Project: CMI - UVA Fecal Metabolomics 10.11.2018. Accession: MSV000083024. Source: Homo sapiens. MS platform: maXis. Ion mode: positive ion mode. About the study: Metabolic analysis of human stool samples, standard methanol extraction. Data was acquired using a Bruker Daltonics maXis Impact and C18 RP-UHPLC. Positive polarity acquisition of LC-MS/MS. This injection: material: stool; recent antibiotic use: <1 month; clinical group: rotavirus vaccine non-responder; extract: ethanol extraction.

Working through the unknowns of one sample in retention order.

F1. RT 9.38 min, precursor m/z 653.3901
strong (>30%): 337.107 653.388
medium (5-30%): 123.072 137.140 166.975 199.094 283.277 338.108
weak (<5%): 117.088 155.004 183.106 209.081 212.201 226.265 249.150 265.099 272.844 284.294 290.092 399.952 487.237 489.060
Best ion formula, uncertain: C35H57O11+. This scan alone may not settle the call.
Fragment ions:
  m/z 653.388 C35H57O11+ (precursor)
  m/z 337.107 C20H17O5+
  m/z 249.150 C15H21O3+
  m/z 209.081 C11H13O4+

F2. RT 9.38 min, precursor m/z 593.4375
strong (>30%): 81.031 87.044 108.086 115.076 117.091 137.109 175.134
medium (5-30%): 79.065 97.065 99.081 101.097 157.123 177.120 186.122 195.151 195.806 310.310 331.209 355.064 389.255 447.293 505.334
Fragments with one fitting formula: 137.109 C8H13N2+, 87.044 C4H7O2+.

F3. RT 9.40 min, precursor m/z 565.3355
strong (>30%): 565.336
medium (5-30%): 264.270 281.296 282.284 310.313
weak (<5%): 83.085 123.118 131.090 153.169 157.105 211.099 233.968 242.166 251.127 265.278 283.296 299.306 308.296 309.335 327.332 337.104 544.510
Fragments with one fitting formula: 123.118 C9H15+, 83.085 C6H11+.

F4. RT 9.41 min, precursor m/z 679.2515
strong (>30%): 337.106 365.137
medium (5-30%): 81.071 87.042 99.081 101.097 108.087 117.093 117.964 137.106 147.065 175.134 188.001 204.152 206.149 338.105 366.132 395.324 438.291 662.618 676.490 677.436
Best ion formula, uncertain: C36H35N6O8+. This scan alone may not settle the call.
Fragment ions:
  m/z 175.134 C9H19O3+
  m/z 117.093 C6H13O2+
  m/z 101.097 C6H13O+
  m/z 99.081 C6H11O+
  m/z 81.071 C6H9+

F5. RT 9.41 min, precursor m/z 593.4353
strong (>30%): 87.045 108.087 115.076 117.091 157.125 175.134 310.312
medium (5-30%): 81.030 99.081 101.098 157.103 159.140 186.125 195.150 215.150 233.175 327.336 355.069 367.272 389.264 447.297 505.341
Fragments with one fitting formula: 159.140 C9H19O2+, 157.103 C12H13+, 87.045 C4H7O2+.

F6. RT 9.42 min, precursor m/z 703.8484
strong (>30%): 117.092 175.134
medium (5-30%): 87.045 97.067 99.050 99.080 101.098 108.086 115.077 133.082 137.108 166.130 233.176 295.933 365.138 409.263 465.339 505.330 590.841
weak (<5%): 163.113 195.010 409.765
Fragments with one fitting formula: 137.108 C8H13N2+, 101.098 C6H13O+, 87.045 C4H7O2+.

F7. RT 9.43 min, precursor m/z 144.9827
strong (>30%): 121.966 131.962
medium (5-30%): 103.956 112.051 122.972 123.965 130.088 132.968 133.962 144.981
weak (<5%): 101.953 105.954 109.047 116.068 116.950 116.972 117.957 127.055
Reads as inorganic or metal-containing ion.

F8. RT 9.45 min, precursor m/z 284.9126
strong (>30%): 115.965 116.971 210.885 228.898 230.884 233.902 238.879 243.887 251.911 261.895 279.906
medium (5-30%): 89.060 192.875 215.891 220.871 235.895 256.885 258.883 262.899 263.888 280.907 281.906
Reads as inorganic or metal-containing ion.

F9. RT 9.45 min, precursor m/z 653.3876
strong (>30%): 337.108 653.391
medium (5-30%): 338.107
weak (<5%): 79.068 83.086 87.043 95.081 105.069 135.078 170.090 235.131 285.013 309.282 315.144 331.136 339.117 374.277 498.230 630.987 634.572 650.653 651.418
Best ion formula, uncertain: C35H57O11+. This scan alone may not settle the call.
Fragment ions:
  m/z 653.391 C35H57O11+ (precursor)
  m/z 337.108 C20H17O5+
  m/z 331.136 C22H19O3+
  m/z 315.144 C15H23O7+
  m/z 309.282 C20H37O2+
  m/z 105.069 C8H9+
  m/z 83.086 C6H11+

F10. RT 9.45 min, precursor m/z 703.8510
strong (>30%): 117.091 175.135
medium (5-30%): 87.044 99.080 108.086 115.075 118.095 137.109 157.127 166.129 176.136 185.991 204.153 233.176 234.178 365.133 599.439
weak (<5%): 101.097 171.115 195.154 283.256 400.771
Fragments with one fitting formula: 137.109 C8H13N2+, 87.044 C4H7O2+.

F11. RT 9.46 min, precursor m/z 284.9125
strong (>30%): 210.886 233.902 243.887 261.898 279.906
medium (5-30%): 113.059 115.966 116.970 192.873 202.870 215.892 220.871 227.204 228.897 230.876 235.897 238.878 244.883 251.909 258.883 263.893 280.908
Reads as inorganic or metal-containing ion. This scan alone may not settle the call.

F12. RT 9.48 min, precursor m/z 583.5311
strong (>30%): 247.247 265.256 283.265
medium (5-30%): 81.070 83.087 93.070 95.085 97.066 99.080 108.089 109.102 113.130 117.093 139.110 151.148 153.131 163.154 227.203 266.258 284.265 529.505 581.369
Best ion formula, uncertain: C36H71O5+.
Chance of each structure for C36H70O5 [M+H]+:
  12-(7-hydroxyoctadecanoyloxy)octadecanoic acid, CCCCCCCCCCCC(O)CCCCCC(=O)OC(CCCCCC)CCCCCCCCCCC(=O)O (8%)
  12-(12-hydroxyoctadecanoyloxy)octadecanoic acid, CCCCCCC(O)CCCCCCCCCCC(=O)OC(CCCCCC)CCCCCCCCCCC(=O)O (8%)
  none of these (84%)
Fragment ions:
  m/z 529.505 C36H65O2+
  m/z 283.265 C18H35O2+
  m/z 265.256 C18H33O+
  m/z 227.203 C14H27O2+
  m/z 151.148 C11H19+
  m/z 109.102 C8H13+
  m/z 99.080 C6H11O+
  m/z 97.066 C6H9O+
  m/z 95.085 C7H11+
  m/z 93.070 C7H9+
  m/z 83.087 C6H11+
  m/z 81.070 C6H9+

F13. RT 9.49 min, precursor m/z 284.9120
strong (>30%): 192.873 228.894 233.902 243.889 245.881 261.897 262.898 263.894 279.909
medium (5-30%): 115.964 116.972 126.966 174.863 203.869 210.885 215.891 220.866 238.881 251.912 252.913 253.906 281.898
Reads as inorganic or metal-containing ion. This scan alone may not settle the call.

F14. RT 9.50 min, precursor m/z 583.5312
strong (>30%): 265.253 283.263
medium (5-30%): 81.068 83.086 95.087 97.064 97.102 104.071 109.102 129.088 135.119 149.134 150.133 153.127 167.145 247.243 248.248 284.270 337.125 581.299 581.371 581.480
Best ion formula, uncertain: C36H71O5+.
Fragment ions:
  m/z 283.263 C18H35O2+
  m/z 265.253 C18H33O+
  m/z 247.243 C18H31+
  m/z 167.145 C11H19O+
  m/z 153.127 C10H17O+
  m/z 149.134 C11H17+
  m/z 135.119 C10H15+
  m/z 109.102 C8H13+
  m/z 97.102 C7H13+
  m/z 97.064 C6H9O+
  m/z 95.087 C7H11+
  m/z 83.086 C6H11+

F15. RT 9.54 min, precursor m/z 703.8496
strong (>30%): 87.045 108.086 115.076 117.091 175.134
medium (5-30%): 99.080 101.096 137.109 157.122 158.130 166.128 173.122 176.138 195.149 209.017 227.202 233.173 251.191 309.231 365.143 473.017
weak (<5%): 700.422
Fragments with one fitting formula: 137.109 C8H13N2+, 87.045 C4H7O2+.

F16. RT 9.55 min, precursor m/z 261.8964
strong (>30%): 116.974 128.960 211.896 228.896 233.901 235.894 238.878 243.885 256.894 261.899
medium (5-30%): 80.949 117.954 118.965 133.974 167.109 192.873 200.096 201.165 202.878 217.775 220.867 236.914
Best ion formula, uncertain: C4H2BrNNaO6+. This scan alone may not settle the call. Much of the strong signal is not assigned to this ion.

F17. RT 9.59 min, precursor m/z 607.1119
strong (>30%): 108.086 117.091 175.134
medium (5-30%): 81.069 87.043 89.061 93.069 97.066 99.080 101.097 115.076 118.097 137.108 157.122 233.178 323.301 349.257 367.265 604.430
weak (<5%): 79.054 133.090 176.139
Fragments with one fitting formula: 137.108 C8H13N2+, 89.061 C4H9O2+.

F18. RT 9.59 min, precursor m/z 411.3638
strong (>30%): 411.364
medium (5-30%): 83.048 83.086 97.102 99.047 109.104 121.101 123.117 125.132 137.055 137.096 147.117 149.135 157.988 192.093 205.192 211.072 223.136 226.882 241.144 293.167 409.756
Best ion formula, uncertain: C29H47O+. This scan alone may not settle the call.

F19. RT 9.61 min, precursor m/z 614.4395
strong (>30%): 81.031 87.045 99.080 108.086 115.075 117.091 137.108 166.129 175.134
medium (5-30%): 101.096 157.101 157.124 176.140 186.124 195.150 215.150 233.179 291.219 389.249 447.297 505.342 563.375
Fragments with one fitting formula: 87.045 C4H7O2+.

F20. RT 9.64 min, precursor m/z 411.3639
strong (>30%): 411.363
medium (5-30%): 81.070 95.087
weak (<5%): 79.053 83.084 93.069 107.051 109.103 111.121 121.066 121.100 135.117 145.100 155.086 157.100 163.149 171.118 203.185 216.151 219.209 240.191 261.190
Best ion formula, uncertain: C29H47O+.
Fragment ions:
  m/z 411.363 C29H47O+ (precursor)
  m/z 171.118 C13H15+
  m/z 163.149 C12H19+
  m/z 155.086 C12H11+
  m/z 135.117 C10H15+
  m/z 121.066 C8H9O+
  m/z 109.103 C8H13+
  m/z 107.051 C7H7O+
  m/z 95.087 C7H11+
  m/z 93.069 C7H9+
  m/z 81.070 C6H9+
  m/z 79.053 C6H7+

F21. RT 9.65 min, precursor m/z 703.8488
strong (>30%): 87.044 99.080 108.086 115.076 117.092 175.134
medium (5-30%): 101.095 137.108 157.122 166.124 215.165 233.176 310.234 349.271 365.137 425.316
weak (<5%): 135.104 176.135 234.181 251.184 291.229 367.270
Fragments with one fitting formula: 137.108 C8H13N2+, 87.044 C4H7O2+.

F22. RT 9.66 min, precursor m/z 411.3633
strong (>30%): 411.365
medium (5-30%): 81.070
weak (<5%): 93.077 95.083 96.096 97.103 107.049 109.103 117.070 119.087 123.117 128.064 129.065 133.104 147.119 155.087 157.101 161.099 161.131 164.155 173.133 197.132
Best ion formula, uncertain: C29H47O+.
Chance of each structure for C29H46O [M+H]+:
  Stigmasta-7,22E,25-trien-3beta-ol, C=C(C)C(C=CC(C)C1CCC2C3=CCC4CC(O)CCC4(C)C3CCC21C)CC (11%)
  C=CC(=CCC(C)C1CCC2C3CCC4CC(=O)CCC4(C)C3CCC12C)C(C)C (8%)
  C=C(C(C)C)C1CC1C(C)C1CCC2C3CC=C4CC(O)CCC4(C)C3CCC12C (5%)
  none of these (76%)
Fragment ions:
  m/z 411.365 C29H47O+ (precursor)
  m/z 197.132 C15H17+
  m/z 173.133 C13H17+
  m/z 157.101 C12H13+
  m/z 155.087 C12H11+
  m/z 147.119 C11H15+
  m/z 123.117 C9H15+
  m/z 119.087 C9H11+
  m/z 117.070 C9H9+
  m/z 109.103 C8H13+
  m/z 107.049 C7H7O+
  m/z 97.103 C7H13+
  m/z 81.070 C6H9+
